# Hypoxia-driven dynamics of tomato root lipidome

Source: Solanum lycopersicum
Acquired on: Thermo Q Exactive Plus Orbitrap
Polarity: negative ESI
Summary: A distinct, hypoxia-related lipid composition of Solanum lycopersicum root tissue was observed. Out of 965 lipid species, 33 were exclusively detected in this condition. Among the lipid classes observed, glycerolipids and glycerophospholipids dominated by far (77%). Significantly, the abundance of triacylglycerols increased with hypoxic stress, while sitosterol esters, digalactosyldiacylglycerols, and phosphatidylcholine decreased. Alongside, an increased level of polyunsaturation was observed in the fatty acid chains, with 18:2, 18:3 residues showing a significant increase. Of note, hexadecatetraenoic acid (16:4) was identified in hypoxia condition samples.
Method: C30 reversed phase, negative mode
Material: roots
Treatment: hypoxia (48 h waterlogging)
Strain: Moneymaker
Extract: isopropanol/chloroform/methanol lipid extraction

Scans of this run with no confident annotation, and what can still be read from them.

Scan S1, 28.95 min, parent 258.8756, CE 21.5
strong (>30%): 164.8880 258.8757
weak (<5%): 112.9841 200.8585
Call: Likely inorganic or metal-containing ion.

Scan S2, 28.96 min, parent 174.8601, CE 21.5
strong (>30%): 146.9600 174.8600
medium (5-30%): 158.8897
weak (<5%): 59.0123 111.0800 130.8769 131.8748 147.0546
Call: Likely inorganic or metal-containing ion. The spectrum may be mixed.

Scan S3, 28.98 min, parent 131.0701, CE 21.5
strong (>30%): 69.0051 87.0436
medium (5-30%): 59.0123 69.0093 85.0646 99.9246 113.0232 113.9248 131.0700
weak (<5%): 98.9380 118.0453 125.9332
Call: No annotation. The spectrum may be mixed.
